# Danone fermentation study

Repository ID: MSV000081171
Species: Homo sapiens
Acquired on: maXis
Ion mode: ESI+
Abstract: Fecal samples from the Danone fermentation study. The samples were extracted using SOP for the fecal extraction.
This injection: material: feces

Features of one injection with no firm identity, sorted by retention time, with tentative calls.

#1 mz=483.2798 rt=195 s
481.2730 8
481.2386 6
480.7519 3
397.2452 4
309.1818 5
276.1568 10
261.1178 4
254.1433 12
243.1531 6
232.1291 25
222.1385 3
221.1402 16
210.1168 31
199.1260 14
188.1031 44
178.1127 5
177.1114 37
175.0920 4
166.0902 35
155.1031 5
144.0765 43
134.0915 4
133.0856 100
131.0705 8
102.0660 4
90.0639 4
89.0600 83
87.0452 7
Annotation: Fragments with one fitting formula: 144.0765 C5H10N3O2+, 131.0705 C6H11O3+, 89.0600 C4H9O2+. Possible markers: 89.0600 (polyethylene glycol unit). No confident formula. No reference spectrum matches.

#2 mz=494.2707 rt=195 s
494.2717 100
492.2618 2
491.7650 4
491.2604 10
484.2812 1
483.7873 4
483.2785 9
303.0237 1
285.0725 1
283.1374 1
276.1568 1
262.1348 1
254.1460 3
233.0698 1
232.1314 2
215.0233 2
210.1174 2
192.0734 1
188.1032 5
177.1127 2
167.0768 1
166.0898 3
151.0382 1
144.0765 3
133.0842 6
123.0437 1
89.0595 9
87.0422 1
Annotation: Ion formula probably C24H41NNaO8+. This ion alone may not settle the call.

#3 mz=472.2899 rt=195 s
470.2650 6
469.7598 7
469.2416 6
327.2499 5
283.0306 6
265.1486 15
263.1255 5
263.0892 31
261.1082 10
243.1518 12
233.0800 23 C13H13O4+
222.1426 5
221.1411 33 C13H19NO2+•
221.1166 5 C13H17O3+
199.1237 28
177.1117 65 C8H17O4+
155.0972 35
146.0958 21 C10H12N+
145.0986 8
134.0903 10
133.0853 79 C6H13O3+
124.0818 15
112.0751 6 C6H10NO+
102.0657 15
90.0651 15
89.0596 100 C4H9O2+
87.0440 18 C4H7O2+
80.0555 13
Annotation: Ion formula C24H42NO8+; adduct and structure open. A better scan would help confirm this.

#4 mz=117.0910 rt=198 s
117.0904 100 C6H13O2+ precursor
115.0552 5
90.0644 5
89.0591 32 C4H9O2+ (C2H4 lost)
87.0430 10 C4H7O2+ (C2H6 lost)
81.0672 5
75.0445 15 C3H7O2+ (C3H6 lost)
Annotation: C6H13O2+; most likely C6H12O2 as [M+H]+. No structure assigned. A better scan would help confirm this.
Ranked candidates for C6H12O2 [M+H]+: Butyl acetate, CCCCOC(C)=O, p=0.31 | ethyl butanoate, CCCC(=O)OCC, p=0.18 | Ethyl isobutyrate, CCOC(=O)C(C)C, p=0.08 | none of these, p=0.43

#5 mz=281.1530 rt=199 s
281.1524 78 C19H21O2+ precursor
279.1259 3
263.1402 4
262.1416 6
245.1409 3
212.9836 3
211.0485 3
210.0762 3
209.0717 4
197.0118 4
189.1230 3
187.1121 45 C13H15O+ (C6H6O lost)
173.0928 6
169.0970 3
166.0621 10
161.0951 24 C11H13O+
159.1172 3
159.0766 4
149.0933 3
148.0815 7
147.0777 36
145.0656 6
134.0681 11
133.0645 56 C9H9O+
122.0693 3
121.0623 4
108.0502 5
107.0490 100 C7H7O+
Annotation: Ion formula C19H21O2+; adduct and structure open. A better scan would help confirm this.

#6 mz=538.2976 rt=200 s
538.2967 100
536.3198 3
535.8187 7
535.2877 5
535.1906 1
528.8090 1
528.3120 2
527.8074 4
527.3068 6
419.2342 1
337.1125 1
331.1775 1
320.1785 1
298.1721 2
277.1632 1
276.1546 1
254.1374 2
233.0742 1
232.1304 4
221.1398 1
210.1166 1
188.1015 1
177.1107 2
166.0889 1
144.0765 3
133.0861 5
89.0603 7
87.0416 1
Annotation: Ion formula probably C26H45NNaO9+. This ion alone may not settle the call.

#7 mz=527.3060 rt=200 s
527.3090 13
525.3062 10
525.2646 7
353.2213 5
303.1432 5
298.1632 5
283.1727 10
276.1589 10
265.1682 8
254.1424 16
243.1501 6
232.1296 23
221.1367 26
210.1164 34
199.1234 12
188.1006 33
181.0502 10 C9H9O4+
177.1121 36 C8H17O4+
175.0909 5
166.0896 59
155.0987 5
144.0767 9
134.0931 9
133.0851 100 C6H13O3+
124.0818 10
90.0605 5
89.0597 100 C4H9O2+
87.0476 6
Annotation: Ion formula probably C24H47O12+. A better scan would help confirm this.

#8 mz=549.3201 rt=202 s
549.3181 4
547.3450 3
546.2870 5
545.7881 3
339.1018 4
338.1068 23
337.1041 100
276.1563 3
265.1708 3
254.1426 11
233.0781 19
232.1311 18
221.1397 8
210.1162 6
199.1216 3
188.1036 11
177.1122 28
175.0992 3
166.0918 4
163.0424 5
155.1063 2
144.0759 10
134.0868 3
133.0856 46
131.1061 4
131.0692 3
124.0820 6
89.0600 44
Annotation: Fragments with one fitting formula: 144.0759 C5H10N3O2+, 89.0600 C4H9O2+. Possible markers: 89.0600 (polyethylene glycol unit). No confident formula. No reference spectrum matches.

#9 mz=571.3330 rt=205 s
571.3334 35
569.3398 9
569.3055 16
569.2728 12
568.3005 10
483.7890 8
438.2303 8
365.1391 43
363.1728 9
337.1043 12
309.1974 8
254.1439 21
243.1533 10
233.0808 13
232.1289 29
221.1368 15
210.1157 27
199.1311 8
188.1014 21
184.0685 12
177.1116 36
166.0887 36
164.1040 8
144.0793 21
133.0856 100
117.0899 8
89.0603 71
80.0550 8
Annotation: Fragments with one fitting formula: 89.0603 C4H9O2+. Possible markers: 89.0603 (polyethylene glycol unit). No confident formula. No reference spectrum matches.

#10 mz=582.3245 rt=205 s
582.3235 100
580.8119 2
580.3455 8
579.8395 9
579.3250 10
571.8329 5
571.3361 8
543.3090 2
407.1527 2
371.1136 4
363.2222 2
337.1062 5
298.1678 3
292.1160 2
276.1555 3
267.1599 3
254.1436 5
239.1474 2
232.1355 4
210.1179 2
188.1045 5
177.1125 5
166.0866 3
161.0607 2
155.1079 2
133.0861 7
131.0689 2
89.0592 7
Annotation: Ion formula probably C28H49NNaO10+. This ion alone may not settle the call.

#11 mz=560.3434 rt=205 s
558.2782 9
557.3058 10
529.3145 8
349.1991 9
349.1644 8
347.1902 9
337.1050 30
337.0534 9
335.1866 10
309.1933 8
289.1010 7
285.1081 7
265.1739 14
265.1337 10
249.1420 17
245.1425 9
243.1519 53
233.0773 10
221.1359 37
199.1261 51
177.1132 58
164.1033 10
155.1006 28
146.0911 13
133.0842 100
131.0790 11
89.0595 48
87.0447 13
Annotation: Ion formula probably C28H50NO10+. A better scan would help confirm this. Some main peaks are unassigned, so the spectrum may be mixed.

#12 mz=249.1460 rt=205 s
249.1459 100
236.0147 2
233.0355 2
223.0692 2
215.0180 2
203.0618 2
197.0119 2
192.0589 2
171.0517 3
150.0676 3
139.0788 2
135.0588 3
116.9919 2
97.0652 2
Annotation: Ion formula probably C13H22NaO3+. This ion alone may not settle the call.

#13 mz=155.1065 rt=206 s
155.1069 100 C9H15O2+ precursor
140.0600 9
137.0966 49 C9H13O+ (H2O lost)
127.1159 10
121.9631 13
119.0838 8
116.9843 6
113.0943 8
113.0620 7
109.1003 46 C8H13+ (CH2O2 lost)
101.0575 6
99.0782 12
99.0437 12 C5H7O2+ (C4H8 lost)
95.0856 87 C7H11+ (C2H4O2 lost)
93.0704 20 C7H9+ (C2H6O2 lost)
85.0296 20
83.0858 7 C6H11+ (C3H4O2 lost)
83.0460 6
81.0634 8
Annotation: C9H15O2+; most likely C9H14O2 as [M+H]+. No structure assigned. A better scan would help confirm this.
Ranked candidates for C9H14O2 [M+H]+: 5-pent-1-enyloxolan-2-one, CCCC=CC1CCC(=O)O1, p=0.13 | 5-(3-methylbut-1-enyl)oxolan-2-one, CC(C)C=CC1CCC(=O)O1, p=0.04 | none of these, p=0.83

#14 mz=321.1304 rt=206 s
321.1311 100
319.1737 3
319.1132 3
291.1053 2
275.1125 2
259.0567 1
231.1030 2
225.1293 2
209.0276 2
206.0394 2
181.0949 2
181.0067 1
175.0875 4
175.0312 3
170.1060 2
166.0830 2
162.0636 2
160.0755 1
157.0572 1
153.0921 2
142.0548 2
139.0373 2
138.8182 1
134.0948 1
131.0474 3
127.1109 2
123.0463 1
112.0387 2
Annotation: Ion formula probably C15H22NaO6+. A better scan would help confirm this.

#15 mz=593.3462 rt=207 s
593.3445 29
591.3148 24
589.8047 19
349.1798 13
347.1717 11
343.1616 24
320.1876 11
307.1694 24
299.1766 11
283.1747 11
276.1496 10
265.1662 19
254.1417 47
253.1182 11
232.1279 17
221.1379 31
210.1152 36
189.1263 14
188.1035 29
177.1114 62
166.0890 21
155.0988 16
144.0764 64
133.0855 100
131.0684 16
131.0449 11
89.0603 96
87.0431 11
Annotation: Fragments with one fitting formula: 144.0764 C5H10N3O2+, 89.0603 C4H9O2+, 87.0431 C4H7O2+. Possible markers: 89.0603 (polyethylene glycol unit). No confident formula. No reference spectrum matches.
